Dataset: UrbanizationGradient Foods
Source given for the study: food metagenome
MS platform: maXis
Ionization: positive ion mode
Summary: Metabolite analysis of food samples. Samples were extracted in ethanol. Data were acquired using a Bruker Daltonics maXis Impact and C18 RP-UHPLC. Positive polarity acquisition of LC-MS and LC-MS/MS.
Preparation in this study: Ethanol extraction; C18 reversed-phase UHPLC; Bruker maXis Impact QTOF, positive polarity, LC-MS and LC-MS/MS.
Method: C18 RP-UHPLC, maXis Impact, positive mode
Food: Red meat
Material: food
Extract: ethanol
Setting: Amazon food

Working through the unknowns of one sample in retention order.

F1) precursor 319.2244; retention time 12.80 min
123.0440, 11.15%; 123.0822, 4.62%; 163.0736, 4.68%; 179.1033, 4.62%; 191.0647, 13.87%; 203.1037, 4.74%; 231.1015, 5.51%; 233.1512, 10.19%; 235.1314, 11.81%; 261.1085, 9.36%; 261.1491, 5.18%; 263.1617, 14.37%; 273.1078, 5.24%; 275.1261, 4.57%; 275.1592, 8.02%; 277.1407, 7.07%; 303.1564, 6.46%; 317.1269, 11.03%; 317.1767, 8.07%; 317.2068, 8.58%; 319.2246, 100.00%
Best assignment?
Ion formula probably C18H32NaO3+.

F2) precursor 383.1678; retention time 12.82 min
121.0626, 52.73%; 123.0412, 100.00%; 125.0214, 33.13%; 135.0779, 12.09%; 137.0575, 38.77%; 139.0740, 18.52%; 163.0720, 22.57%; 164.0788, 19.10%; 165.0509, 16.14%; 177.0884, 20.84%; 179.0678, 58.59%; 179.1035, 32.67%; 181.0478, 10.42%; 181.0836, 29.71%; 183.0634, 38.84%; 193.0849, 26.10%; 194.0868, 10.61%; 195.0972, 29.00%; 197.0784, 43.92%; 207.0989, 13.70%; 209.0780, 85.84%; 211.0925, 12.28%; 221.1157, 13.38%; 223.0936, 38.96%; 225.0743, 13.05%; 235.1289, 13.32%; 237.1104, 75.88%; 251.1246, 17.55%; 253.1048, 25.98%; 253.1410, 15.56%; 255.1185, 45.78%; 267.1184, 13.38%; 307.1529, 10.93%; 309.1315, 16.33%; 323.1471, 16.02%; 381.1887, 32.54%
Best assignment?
C17H28NaO8+; most likely C17H28O8 as [M+Na]+. No structure assigned.
Peak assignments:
- 323.1471: C15H24NaO6+ (C2H4O2 lost)
- 307.1529: C17H23O5+ (H5NaO3 lost)
- 253.1410: C12H22NaO4+
- 253.1048: C11H18NaO5+
- 251.1246: C12H20NaO4+
- 223.0936: C10H16NaO4+
- 207.0989: C10H16NaO3+
- 197.0784: C8H14NaO4+
- 193.0849: C11H13O3+
- 183.0634: C7H12NaO4+
- 181.0836: C8H14NaO3+
- 181.0478: C7H10NaO4+
- 179.1035: C9H16NaO2+
- 179.0678: C8H12NaO3+
- 177.0884: C9H14NaO2+
- 163.0720: C8H12NaO2+
- 135.0779: C7H12NaO+
- 125.0214: C4H6NaO3+
- 121.0626: C6H10NaO+

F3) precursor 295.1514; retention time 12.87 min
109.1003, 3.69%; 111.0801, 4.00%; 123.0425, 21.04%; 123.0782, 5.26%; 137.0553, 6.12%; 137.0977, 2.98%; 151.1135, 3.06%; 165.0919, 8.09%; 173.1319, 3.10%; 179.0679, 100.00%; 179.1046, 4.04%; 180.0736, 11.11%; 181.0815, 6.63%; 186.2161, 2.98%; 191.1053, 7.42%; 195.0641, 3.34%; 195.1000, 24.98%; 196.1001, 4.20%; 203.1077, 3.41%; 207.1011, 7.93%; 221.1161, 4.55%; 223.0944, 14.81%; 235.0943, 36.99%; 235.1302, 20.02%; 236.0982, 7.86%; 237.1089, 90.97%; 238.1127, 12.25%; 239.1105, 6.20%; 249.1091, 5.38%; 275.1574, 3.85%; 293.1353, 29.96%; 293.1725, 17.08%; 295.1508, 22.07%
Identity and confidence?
Ion formula probably C14H24NaO5+.
Chance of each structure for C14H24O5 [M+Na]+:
- 1,2-bis[(4S)-2,2-dimethyl-1,3-dioxolan-4-yl]but-3-en-2-ol, C=CC(O)(CC1COC(C)(C)O1)C1COC(C)(C)O1, p=16%
- something else, p=84%
Peak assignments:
- 295.1508: C14H24NaO5+ precursor
- 249.1091: C12H18NaO4+ (C2H6O lost)
- 235.1302: C12H20NaO3+ (C2H4O2 lost)
- 235.0943: C11H16NaO4+ (C3H8O lost)
- 223.0944: C10H16NaO4+ (C4H8O lost)
- 221.1161: C13H17O3+ (CH7NaO2 lost)
- 207.1011: C12H15O3+ (C2H9NaO2 lost)
- 179.1046: C9H16NaO2+
- 179.0679: C8H12NaO3+
- 123.0782: C6H12NaO+
- 111.0801: C7H11O+

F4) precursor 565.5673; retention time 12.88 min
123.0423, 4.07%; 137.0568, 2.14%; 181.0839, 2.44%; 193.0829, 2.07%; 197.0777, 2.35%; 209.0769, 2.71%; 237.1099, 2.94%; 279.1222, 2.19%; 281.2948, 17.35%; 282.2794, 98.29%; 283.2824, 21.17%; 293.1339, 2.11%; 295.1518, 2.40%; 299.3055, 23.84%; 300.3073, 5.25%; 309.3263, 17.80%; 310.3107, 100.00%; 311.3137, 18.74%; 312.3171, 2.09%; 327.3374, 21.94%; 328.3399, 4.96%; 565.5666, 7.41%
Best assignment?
Likely N-[2-(hexadecanoylamino)ethyl]octadecanamide, CCCCCCCCCCCCCCCCCC(=O)NCCNC(=O)CCCCCCCCCCCCCCC or a close isomer (C36H72N2O2, [M+H]+).
Chance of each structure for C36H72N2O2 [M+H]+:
- N-[2-(hexadecanoylamino)ethyl]octadecanamide, CCCCCCCCCCCCCCCCCC(=O)NCCNC(=O)CCCCCCCCCCCCCCC, p=72%
- something else, p=28%
Peak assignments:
- 565.5666: C36H73N2O2+ precursor
- 327.3374: C20H43N2O+
- 310.3107: C20H40NO+
- 309.3263: C20H41N2+
- 299.3055: C18H39N2O+
- 282.2794: C18H36NO+
- 281.2948: C18H37N2+

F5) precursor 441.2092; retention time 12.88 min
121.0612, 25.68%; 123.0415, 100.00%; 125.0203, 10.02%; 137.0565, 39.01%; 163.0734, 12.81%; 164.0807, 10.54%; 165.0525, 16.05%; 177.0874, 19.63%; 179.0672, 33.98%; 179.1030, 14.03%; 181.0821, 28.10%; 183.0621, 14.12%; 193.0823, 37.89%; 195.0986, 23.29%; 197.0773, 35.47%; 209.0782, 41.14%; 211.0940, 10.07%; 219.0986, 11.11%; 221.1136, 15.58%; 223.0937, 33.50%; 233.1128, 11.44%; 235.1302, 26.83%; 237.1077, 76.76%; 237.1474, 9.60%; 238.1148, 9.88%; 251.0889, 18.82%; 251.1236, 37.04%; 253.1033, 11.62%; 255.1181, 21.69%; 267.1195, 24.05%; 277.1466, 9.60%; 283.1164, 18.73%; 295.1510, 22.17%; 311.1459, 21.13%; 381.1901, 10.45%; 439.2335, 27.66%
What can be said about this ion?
Neutral losses: C6H10O4 to 295.1510. No formula scored well. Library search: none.

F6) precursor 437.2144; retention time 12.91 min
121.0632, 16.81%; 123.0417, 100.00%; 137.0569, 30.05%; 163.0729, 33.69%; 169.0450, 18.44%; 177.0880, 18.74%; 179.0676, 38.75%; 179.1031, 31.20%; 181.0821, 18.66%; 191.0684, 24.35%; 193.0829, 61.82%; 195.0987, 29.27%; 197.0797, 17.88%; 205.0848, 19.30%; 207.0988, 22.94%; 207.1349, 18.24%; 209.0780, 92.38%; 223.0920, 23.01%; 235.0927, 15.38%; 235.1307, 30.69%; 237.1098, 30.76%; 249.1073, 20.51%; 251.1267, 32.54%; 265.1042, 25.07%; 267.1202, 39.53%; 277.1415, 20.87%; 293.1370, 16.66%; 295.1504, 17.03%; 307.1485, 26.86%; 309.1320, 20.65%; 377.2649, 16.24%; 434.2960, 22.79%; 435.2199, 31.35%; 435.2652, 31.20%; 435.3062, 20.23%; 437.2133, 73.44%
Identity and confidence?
Formula candidates: C21H34NaO8+ (78% of fragment height). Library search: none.

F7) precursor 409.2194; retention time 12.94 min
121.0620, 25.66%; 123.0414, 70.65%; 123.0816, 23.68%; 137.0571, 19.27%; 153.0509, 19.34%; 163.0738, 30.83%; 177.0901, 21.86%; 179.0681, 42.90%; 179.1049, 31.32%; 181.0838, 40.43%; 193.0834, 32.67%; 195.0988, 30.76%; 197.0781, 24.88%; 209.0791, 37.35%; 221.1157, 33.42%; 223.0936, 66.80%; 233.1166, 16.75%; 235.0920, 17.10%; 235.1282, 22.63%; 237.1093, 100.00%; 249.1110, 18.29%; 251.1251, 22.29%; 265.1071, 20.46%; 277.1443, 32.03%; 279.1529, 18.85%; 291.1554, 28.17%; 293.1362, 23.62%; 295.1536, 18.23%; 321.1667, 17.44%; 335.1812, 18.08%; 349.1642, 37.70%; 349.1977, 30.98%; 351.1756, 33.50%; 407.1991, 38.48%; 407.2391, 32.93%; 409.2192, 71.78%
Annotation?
Ion formula probably C20H34NaO7+. The call may need more than this one scan.
Peak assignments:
- 409.2192: C20H34NaO7+ precursor
- 351.1756: C17H28NaO6+ (C3H6O lost)
- 349.1977: C18H30NaO5+ (C2H4O2 lost)
- 335.1812: C17H28NaO5+ (C3H6O2 lost)
- 321.1667: C16H26NaO5+ (C4H8O2 lost)
- 295.1536: C16H23O5+
- 293.1362: C14H22NaO5+
- 291.1554: C15H24NaO4+
- 251.1251: C12H20NaO4+
- 223.0936: C10H16NaO4+
- 197.0781: C8H14NaO4+
- 195.0988: C9H16NaO3+
- 193.0834: C9H14NaO3+
- 181.0838: C8H14NaO3+
- 179.1049: C9H16NaO2+
- 179.0681: C8H12NaO3+
- 177.0901: C11H13O2+
- 121.0620: C6H10NaO+

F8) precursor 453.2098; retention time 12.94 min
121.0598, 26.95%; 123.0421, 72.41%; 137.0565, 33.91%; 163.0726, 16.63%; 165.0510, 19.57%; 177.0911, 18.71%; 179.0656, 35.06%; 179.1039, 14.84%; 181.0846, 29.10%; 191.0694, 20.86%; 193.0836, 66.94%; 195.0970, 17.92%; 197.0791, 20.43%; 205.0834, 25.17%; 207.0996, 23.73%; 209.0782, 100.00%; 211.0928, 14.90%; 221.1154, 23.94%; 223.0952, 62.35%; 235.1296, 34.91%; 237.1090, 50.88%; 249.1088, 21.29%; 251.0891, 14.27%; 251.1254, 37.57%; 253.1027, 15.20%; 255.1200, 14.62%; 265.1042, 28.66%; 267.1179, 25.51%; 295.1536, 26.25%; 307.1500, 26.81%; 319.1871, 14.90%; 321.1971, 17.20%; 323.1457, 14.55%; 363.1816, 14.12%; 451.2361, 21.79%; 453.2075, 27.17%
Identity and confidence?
C21H34NaO9+; most likely C21H34O9 as [M+Na]+. No structure assigned.
Peak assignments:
- 453.2075: C21H34NaO9+ precursor
- 363.1816: C20H27O6+ (CH7NaO3 lost)
- 323.1457: C15H24NaO6+
- 319.1871: C17H28NaO4+
- 307.1500: C15H24NaO5+
- 295.1536: C16H23O5+
- 265.1042: C12H18NaO5+
- 255.1200: C11H20NaO5+
- 251.1254: C12H20NaO4+
- 251.0891: C11H16NaO5+
- 249.1088: C12H18NaO4+
- 235.1296: C12H20NaO3+
- 223.0952: C12H15O4+
- 221.1154: C11H18NaO3+
- 211.0928: C9H16NaO4+
- 207.0996: C10H16NaO3+
- 205.0834: C10H14NaO3+
- 197.0791: C8H14NaO4+
- 193.0836: C9H14NaO3+
- 191.0694: C11H11O3+
- 179.1039: C9H16NaO2+
- 177.0911: C11H13O2+
- 165.0510: C7H10NaO3+
- 163.0726: C8H12NaO2+
